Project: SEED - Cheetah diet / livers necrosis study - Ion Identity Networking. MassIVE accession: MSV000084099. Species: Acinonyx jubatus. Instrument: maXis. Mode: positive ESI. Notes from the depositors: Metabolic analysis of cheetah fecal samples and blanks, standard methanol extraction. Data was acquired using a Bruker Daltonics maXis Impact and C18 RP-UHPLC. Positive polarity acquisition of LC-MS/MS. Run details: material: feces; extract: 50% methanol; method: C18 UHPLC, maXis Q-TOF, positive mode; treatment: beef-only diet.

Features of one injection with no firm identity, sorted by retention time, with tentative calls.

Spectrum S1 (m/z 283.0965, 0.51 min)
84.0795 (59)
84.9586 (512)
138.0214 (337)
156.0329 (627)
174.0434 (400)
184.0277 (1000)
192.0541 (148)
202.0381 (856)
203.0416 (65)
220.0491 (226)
Reads as calcium adduct ion (CaC11H19N2O4+). (p = 0.78)

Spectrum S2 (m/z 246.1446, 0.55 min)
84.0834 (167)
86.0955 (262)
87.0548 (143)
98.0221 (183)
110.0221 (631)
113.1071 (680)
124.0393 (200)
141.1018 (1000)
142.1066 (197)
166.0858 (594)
Tentatively Asn-Leu, CC(C)CC(NC(=O)C(N)CC(N)=O)C(=O)O or a related isomer (C10H19N3O4, [M+H]+). (p = 0.63).
Structure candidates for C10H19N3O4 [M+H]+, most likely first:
  Asn-Leu, CC(C)CC(NC(=O)C(N)CC(N)=O)C(=O)O 63%
  Asparaginyl-Isoleucine, CCC(C)C(NC(=O)C(N)CC(N)=O)C(=O)O 4%
  something else 33%
Peak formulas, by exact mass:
  86.0955 C5H12N+
  87.0548 C3H7N2O+
  113.1071 C6H13N2+
  124.0393 C6H6NO2+
  141.1018 C7H13N2O+
  166.0858 C9H12NO2+

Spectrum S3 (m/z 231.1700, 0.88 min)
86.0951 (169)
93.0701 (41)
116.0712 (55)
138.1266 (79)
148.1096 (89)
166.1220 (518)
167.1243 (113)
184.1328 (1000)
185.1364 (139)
C11H23N2O3+; most likely C11H22N2O3 as [M+H]+. No structure assigned. Likely class: Carboxylic acids and derivatives. This scan alone may not settle the call. (p = 0.89).
Peak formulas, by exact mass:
  86.0951 C5H12N+
  93.0701 C7H9+
  138.1266 C9H16N+
  166.1220 C10H16NO+
  184.1328 C10H18NO2+

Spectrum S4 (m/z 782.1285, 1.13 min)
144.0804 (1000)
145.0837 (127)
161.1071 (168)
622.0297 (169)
By mass alone: 161.1071 C10H13N2+, 144.0804 C10H10N+.

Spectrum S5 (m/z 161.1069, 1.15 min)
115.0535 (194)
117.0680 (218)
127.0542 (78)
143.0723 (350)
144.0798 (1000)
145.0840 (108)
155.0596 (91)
[M+H]+ of C10H12N2, probably Tryptamine, NCCc1c[nH]c2ccccc12. Likely class: Indoles and derivatives. (p = 0.83).
Structure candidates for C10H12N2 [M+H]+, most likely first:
  Tryptamine, NCCc1c[nH]c2ccccc12 83%
  something else 17%
Peak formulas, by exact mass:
  115.0535 C9H7+
  143.0723 C10H9N+•
  144.0798 C10H10N+

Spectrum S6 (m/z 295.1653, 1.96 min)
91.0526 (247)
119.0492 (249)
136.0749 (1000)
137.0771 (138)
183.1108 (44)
The ion is C15H23N2O4+. This scan alone may not settle the call. (p = 0.95).
Structure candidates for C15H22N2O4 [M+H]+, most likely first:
  NCCCCC(NC(Cc1ccccc1)C(=O)O)C(=O)O 10%
  2-(6-aminohexanoylamino)-3-(4-hydroxyphenyl)propanoic acid, NCCCCCC(=O)NC(Cc1ccc(O)cc1)C(=O)O 5%
  something else 85%
Peak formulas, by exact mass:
  119.0492 C8H7O+
  136.0749 C8H10NO+

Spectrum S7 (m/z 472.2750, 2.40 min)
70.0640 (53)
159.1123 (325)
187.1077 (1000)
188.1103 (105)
Tentative composition C21H38N5O7+. (p = 0.53).
Peak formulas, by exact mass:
  70.0640 C4H8N+
  159.1123 C7H15N2O2+
  187.1077 C8H15N2O3+

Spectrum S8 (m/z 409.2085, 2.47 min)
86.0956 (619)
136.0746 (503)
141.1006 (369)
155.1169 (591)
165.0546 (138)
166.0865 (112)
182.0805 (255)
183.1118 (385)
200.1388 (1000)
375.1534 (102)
Tentatively Asn-Leu-Tyr, CC(C)CC(NC(=O)C(N)CC(N)=O)C(=O)NC(Cc1ccc(O)cc1)C(=O)O or a related isomer (C19H28N4O6, [M+H]+). (p = 0.52).
Structure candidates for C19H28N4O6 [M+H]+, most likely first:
  Asn-Leu-Tyr, CC(C)CC(NC(=O)C(N)CC(N)=O)C(=O)NC(Cc1ccc(O)cc1)C(=O)O 42%
  Asn-Ile-Tyr, CCC(C)C(NC(=O)C(N)CC(N)=O)C(=O)NC(Cc1ccc(O)cc1)C(=O)O 10%
  something else 48%
Peak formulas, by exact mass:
  86.0956 C5H12N+
  136.0746 C8H10NO+
  141.1006 C7H13N2O+
  155.1169 C8H15N2O+
  165.0546 C9H9O3+
  182.0805 C9H12NO3+
  183.1118 C9H15N2O2+
  200.1388 C9H18N3O2+

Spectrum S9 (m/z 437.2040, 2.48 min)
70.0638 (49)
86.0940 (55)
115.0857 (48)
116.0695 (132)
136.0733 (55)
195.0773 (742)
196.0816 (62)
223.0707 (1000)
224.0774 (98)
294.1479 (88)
Tentative composition C20H29N4O7+. (p = 0.58).
Peak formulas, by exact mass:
  115.0857 C5H11N2O+
  116.0695 C5H10NO2+
  195.0773 C12H9N3+•
  223.0707 C10H11N2O4+
  294.1479 C19H20NO2+

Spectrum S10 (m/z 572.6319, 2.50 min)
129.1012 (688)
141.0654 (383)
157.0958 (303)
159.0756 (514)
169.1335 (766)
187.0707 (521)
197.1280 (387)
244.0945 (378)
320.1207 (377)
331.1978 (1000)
By mass alone: 169.1335 C9H17N2O+, 159.0756 C6H11N2O3+, 141.0654 C6H9N2O2+.

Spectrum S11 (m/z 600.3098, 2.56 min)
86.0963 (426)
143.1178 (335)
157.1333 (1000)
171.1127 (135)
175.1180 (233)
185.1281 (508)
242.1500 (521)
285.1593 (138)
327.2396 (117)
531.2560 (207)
By mass alone: 157.1333 C8H17N2O+, 143.1178 C7H15N2O+, 86.0963 C5H12N+.

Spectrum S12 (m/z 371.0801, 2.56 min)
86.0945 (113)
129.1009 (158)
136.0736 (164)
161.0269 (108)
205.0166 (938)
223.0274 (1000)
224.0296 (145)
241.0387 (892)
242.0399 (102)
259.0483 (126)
No confident match or formula.

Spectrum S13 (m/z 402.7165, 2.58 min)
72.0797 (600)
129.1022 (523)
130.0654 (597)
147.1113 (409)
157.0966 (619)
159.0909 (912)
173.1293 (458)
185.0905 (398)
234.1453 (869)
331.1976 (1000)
By mass alone: 159.0909 C10H11N2+, 157.0966 C7H13N2O2+, 129.1022 C6H13N2O+, 72.0797 C4H10N+.

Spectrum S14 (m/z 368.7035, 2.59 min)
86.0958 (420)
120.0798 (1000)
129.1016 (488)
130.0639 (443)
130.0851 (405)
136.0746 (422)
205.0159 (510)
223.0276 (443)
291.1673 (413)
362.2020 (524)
By mass alone: 130.0639 C9H8N+, 129.1016 C6H13N2O+, 120.0798 C8H10N+, 86.0958 C5H12N+.

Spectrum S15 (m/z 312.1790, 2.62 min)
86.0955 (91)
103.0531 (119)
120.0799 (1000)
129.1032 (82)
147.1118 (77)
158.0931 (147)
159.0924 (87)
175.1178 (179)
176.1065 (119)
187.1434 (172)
By mass alone: 147.1118 C6H15N2O2+, 120.0799 C8H10N+, 103.0531 C8H7+, 86.0955 C5H12N+.

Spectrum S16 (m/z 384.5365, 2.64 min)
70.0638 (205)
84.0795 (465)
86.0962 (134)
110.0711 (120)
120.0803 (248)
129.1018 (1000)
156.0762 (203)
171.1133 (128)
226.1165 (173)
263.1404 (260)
By mass alone: 129.1018 C6H13N2O+, 120.0803 C8H10N+, 86.0962 C5H12N+.

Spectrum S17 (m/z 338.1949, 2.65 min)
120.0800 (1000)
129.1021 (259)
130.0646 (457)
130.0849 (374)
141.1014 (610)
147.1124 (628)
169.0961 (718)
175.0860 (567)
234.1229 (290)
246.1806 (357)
Tentative composition C16H29NNaO5+. Another ion of the same compound would help confirm this.

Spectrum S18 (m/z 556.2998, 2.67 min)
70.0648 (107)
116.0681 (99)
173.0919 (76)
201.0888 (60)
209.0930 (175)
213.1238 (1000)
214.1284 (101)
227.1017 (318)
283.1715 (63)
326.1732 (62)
C25H42N5O9+; most likely C25H41N5O9 as [M+H]+. No structure assigned.

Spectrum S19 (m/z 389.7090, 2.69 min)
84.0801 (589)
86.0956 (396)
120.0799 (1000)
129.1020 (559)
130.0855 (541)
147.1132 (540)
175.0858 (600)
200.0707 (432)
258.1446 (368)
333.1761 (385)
By mass alone: 130.0855 C6H12NO2+, 129.1020 C6H13N2O+, 120.0799 C8H10N+, 86.0956 C5H12N+, 84.0801 C5H10N+.

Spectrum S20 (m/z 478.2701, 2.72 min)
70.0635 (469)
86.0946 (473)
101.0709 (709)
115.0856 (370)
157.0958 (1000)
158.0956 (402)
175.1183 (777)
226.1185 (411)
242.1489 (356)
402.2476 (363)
By mass alone: 158.0956 C11H12N+, 115.0856 C5H11N2O+, 101.0709 C4H9N2O+.

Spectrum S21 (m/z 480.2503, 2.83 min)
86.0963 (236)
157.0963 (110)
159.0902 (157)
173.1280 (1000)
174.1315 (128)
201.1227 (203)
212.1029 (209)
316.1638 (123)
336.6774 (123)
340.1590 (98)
By mass alone: 159.0902 C10H11N2+, 157.0963 C7H13N2O2+, 86.0963 C5H12N+.

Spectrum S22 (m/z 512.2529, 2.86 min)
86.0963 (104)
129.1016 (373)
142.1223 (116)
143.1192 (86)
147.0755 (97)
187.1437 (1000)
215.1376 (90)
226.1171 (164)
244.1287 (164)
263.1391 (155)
By mass alone: 147.0755 C5H11N2O3+, 142.1223 C8H16NO+, 129.1016 C6H13N2O+, 86.0963 C5H12N+.

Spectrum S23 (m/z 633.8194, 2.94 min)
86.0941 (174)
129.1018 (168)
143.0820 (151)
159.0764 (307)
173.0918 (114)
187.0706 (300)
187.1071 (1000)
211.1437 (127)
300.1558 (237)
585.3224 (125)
By mass alone: 129.1018 C6H13N2O+.

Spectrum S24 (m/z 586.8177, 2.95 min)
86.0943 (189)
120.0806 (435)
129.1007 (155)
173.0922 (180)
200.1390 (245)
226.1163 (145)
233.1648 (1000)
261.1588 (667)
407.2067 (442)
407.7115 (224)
By mass alone: 120.0806 C8H10N+.

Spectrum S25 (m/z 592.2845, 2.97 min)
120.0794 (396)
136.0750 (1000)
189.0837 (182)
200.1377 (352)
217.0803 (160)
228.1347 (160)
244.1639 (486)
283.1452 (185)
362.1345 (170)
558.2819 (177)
By mass alone: 136.0750 C8H10NO+.

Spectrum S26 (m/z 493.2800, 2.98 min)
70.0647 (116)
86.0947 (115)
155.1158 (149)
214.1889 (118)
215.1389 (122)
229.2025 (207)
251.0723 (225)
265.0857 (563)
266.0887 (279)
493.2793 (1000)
C28H37N4O4+; most likely C28H36N4O4 as [M+H]+. No structure assigned. This scan alone may not settle the call. (p = 0.86).
Structure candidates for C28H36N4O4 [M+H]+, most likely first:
  O=C1C2c3cc(ccc3OC2c2ccc(O)cc2)C2CC(O)=NCCCN1CCCCNCCCN2 22%
  O=C1CC2NCCCNCCCCN(CCCN1)C(=O)C=Cc1ccc(O)c(c1)Oc1ccc2cc1 12%
  O=C1CC2NCCCNCCCCN(CCCN1)C(=O)C1c3c(cccc32)OC1c1ccc(O)cc1 12%
  something else 54%
Peak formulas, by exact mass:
  70.0647 C4H8N+
  215.1389 C10H19N2O3+
  265.0857 C17H13O3+
  493.2793 C28H37N4O4+ (precursor)

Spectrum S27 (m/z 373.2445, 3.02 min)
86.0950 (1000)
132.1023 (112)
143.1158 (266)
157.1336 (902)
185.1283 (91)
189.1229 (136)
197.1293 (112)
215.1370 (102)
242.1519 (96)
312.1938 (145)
The ion is C17H33N4O5+. This scan alone may not settle the call.

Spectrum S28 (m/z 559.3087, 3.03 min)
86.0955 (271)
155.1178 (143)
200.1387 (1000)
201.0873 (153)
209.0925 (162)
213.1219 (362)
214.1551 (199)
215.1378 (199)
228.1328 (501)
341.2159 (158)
C24H43N6O9+; most likely C24H42N6O9 as [M+H]+. No structure assigned. (p = 0.89).
Peak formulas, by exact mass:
  86.0955 C5H12N+
  155.1178 C8H15N2O+
  200.1387 C9H18N3O2+
  201.0873 C9H9N6+
  213.1219 C10H17N2O3+
  215.1378 C10H19N2O3+
  228.1328 C10H18N3O3+

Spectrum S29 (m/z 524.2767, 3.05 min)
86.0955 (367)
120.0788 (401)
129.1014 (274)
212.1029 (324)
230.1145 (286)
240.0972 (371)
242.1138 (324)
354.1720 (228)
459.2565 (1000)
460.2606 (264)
By mass alone: 86.0955 C5H12N+.

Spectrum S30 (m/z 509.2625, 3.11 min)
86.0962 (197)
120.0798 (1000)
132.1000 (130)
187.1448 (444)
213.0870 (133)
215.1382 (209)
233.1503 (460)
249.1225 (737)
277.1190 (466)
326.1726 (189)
By mass alone: 120.0798 C8H10N+, 86.0962 C5H12N+.

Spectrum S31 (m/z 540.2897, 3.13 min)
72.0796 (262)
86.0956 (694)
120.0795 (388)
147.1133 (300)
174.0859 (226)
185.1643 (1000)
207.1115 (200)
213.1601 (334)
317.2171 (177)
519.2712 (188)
By mass alone: 174.0859 C6H12N3O3+, 120.0795 C8H10N+, 86.0956 C5H12N+.

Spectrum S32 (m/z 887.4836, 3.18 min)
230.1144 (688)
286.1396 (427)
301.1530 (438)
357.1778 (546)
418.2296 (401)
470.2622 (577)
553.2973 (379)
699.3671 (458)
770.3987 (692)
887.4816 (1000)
Tentative composition C38H67N10O14+. (p = 0.69).
Peak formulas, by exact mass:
  230.1144 C10H12N7+
  301.1530 C17H21N2O3+
  770.3987 C33H56N9O12+
  887.4816 C38H67N10O14+ (precursor)

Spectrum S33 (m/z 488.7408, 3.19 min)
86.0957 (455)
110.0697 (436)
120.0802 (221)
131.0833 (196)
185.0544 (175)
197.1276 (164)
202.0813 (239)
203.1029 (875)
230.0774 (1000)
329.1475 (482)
By mass alone: 120.0802 C8H10N+, 86.0957 C5H12N+.

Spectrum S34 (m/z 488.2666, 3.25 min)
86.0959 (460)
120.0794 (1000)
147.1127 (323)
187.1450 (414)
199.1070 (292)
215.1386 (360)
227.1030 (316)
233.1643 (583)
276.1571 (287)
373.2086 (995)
By mass alone: 86.0959 C5H12N+.
